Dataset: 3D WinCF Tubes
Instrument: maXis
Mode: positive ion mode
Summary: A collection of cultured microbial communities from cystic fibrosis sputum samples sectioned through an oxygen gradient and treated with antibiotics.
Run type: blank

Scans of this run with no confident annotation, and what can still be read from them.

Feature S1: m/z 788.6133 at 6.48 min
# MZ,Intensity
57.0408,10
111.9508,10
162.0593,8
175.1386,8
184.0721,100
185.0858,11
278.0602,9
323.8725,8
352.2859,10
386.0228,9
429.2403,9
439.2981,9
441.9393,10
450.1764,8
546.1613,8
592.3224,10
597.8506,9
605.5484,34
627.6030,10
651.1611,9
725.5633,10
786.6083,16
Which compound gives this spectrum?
Best ion formula, uncertain: C44H87NO8P+. Likely class: Glycerophospholipids. (p = 0.74).
Peak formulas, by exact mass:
m/z 352.2859 C21H38NO3+
m/z 605.5484 C39H73O4+
m/z 627.6030 C43H79O2+

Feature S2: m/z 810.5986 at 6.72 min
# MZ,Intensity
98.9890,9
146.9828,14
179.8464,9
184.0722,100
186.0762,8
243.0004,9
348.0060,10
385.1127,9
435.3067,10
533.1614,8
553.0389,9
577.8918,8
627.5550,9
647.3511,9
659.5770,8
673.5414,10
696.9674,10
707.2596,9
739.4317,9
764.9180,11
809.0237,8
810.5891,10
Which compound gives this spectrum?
Likely the lipid PC 38:4 (C46H84NO8P, [M+H]+). (p = 0.74).
Peak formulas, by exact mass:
m/z 146.9828 C4H4O4P+
m/z 810.5891 precursor

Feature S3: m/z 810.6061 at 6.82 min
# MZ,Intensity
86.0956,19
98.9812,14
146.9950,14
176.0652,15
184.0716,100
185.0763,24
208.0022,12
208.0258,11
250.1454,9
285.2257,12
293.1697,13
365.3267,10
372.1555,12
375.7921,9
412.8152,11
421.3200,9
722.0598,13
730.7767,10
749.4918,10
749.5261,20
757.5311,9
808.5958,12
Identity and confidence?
Tentatively the lipid PC 38:4 (C46H84NO8P, [M+H]+).

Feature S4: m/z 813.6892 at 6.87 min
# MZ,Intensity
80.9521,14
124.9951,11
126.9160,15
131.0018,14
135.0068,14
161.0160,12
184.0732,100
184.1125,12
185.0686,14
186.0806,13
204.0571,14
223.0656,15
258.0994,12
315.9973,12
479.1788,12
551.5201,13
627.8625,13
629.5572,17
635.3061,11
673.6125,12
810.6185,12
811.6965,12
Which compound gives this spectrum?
Best ion formula, uncertain: C47H94N2O6P+. A better scan would help confirm this.

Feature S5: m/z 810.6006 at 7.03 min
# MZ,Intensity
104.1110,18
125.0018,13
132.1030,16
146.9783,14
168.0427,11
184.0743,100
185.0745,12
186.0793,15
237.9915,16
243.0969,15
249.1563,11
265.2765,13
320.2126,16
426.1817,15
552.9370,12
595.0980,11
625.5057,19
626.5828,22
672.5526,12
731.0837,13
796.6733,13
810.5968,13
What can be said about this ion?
Likely the lipid PC 38:4 (C46H84NO8P, [M+H]+).

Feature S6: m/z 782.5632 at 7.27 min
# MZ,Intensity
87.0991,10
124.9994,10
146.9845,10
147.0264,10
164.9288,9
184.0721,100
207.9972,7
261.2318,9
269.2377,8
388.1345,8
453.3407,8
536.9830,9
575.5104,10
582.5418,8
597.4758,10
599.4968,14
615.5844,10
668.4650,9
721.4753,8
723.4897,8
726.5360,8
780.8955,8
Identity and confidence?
Tentatively the lipid PC 36:4 (C44H80NO8P, [M+H]+). (p = 0.57).
Peak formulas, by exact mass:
m/z 124.9994 C2H6O4P+
m/z 146.9845 C4H4O4P+
m/z 582.5418 C36H72NO4+
m/z 668.4650 C37H67NO7P+
m/z 723.4897 C41H72O8P+ (loss of C3H9N)
m/z 726.5360 C41H77NO7P+ (loss of C3H4O)

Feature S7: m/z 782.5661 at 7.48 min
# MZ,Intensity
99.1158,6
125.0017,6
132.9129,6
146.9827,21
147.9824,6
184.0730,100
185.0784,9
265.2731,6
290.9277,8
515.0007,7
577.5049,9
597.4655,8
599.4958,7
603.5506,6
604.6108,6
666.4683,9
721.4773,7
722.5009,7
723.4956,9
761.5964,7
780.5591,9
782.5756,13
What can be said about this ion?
Likely the lipid PC 36:4 (C44H80NO8P, [M+H]+). (p = 0.90).
Peak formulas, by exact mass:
m/z 99.1158 C7H15+
m/z 146.9827 C4H4O4P+
m/z 723.4956 C41H72O8P+ (loss of C3H9N)
m/z 782.5756 precursor

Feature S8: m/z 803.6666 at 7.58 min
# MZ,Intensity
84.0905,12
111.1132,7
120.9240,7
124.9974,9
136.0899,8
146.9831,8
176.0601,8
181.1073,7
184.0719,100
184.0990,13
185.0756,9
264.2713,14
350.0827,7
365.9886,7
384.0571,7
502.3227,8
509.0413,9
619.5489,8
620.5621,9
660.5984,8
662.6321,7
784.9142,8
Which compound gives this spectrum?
Composition C45H92N2O7P+; not identified further. A better scan would help confirm this. (p = 0.92).
Peak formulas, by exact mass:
m/z 124.9974 C4HN2O3+
m/z 146.9831 C4H4O4P+
m/z 620.5621 C39H74NO4+

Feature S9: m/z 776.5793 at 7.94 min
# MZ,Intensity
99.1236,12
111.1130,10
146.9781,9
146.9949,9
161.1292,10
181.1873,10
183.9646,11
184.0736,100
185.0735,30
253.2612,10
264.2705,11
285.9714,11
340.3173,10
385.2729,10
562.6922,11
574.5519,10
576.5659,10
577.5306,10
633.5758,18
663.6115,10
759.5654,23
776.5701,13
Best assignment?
Best ion formula, uncertain: C42H83NO9P+. Likely class: Glycerophospholipids. (p = 0.63).
Peak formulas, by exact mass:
m/z 183.9646 C2H3NO7P+
m/z 340.3173 C21H42NO2+
m/z 574.5519 C38H72NO2+
m/z 776.5701 precursor

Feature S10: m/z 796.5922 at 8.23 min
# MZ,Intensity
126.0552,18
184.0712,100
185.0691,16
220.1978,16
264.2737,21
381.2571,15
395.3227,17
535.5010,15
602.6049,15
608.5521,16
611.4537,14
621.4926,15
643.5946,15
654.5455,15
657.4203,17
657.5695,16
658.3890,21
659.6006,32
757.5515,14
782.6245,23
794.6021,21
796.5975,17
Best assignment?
Best ion formula, uncertain: C45H83NO8P+. A better scan would help confirm this.

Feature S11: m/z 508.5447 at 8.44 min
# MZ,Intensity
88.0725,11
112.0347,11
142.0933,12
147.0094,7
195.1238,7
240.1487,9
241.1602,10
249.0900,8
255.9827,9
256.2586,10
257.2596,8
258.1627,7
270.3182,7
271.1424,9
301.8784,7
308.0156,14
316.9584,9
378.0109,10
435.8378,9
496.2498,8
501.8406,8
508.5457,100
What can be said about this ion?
Best ion formula, uncertain: C34H70NO+. A better scan would help confirm this.

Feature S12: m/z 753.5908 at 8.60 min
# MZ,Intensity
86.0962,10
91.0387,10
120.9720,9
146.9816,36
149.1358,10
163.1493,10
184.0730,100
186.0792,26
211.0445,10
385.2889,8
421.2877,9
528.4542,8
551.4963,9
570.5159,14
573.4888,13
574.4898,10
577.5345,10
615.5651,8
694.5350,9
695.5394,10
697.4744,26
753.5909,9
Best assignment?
Best ion formula, uncertain: C43H82N2O6P+. (p = 0.74).
Peak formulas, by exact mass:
m/z 86.0962 C5H12N+
m/z 91.0387 C3H7O3+
m/z 385.2889 C29H37+
m/z 421.2877 C25H42O3P+
m/z 528.4542 C31H63NO3P+
m/z 695.5394 C41H76O6P+ (loss of C2H6N2)
m/z 753.5909 precursor

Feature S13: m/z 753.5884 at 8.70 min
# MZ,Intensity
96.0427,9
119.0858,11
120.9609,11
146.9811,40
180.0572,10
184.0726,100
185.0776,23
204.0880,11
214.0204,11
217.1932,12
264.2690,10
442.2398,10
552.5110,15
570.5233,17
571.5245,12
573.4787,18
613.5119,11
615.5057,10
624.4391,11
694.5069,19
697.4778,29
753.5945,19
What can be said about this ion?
Best ion formula, uncertain: C43H82N2O6P+. (p = 0.62).
Peak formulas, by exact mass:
m/z 96.0427 C5H6NO+
m/z 119.0858 C9H11+
m/z 217.1932 C16H25+
m/z 264.2690 C18H34N+
m/z 552.5110 C38H66NO+
m/z 570.5233 C38H68NO2+
m/z 624.4391 C35H63NO6P+
m/z 753.5945 precursor

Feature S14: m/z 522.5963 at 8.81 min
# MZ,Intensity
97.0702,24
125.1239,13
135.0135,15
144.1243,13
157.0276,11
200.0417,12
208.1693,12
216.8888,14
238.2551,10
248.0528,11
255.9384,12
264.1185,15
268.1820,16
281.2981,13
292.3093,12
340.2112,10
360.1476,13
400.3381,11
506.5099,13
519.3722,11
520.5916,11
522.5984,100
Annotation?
Best ion formula, uncertain: C36H76N+. A better scan would help confirm this. Much of the strong signal is not assigned to this ion.

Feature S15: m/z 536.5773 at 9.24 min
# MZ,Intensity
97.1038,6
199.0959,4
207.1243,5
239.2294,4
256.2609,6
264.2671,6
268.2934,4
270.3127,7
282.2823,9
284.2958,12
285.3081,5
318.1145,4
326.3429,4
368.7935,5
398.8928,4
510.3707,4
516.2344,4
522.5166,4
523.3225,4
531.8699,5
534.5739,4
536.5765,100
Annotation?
Best ion formula, uncertain: C36H74NO+.

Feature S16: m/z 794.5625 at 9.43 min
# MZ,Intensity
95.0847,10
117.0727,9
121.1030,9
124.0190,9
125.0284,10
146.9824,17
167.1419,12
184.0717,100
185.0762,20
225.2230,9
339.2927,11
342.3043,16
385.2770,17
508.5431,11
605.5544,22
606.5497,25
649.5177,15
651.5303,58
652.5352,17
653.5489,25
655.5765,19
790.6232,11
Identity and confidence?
Best ion formula, uncertain: C45H81NO8P+. A better scan would help confirm this. (p = 0.81).
Peak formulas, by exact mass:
m/z 95.0847 C7H11+
m/z 146.9824 C4H4O4P+
m/z 167.1419 C11H19O+
m/z 508.5431 C34H70NO+
m/z 653.5489 C43H73O4+

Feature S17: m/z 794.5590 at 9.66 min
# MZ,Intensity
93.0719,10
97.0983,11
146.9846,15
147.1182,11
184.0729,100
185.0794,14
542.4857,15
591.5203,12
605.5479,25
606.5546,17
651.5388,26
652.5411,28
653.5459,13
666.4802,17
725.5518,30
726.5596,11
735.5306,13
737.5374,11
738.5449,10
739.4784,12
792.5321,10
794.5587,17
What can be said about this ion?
Best ion formula, uncertain: C44H78N2O8P+. What was isolated is the M+1 isotope of that ion. (p = 0.53)

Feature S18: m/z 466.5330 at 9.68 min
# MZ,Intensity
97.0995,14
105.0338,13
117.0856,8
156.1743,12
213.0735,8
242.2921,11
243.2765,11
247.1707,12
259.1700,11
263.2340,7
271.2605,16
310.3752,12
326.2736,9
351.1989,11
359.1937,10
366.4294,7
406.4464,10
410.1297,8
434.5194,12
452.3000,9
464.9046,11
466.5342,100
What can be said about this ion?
Best ion formula, uncertain: C32H68N+. A better scan would help confirm this.

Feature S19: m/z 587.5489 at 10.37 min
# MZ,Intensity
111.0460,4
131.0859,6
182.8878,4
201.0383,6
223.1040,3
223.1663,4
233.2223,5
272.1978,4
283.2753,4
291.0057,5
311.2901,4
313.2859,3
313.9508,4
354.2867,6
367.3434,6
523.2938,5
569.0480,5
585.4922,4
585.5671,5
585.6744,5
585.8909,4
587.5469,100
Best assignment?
Composition C36H72N2NaO2+; not identified further. This ion alone may not settle the call.

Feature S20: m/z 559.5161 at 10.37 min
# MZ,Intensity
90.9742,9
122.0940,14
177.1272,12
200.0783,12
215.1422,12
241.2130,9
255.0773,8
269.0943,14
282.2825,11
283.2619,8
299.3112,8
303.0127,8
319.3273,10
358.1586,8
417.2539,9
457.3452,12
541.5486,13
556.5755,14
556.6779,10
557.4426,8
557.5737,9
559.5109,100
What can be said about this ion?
Composition C34H68N2NaO2+; not identified further. This ion alone may not settle the call.

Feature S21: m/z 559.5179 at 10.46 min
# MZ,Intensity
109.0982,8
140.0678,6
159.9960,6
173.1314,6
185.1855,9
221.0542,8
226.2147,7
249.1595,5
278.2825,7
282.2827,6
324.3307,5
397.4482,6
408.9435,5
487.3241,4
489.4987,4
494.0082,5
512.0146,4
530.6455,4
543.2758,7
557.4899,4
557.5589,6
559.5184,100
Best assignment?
Best ion formula, uncertain: C34H68N2NaO2+. This ion alone may not settle the call.

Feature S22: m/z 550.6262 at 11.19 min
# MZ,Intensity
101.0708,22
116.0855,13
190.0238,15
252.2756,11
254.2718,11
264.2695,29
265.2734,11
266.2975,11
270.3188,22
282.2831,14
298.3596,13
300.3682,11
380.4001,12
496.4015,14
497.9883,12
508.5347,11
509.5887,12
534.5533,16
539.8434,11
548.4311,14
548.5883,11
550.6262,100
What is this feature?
Best ion formula, uncertain: C38H80N+. Much of the strong signal is not assigned to this ion.
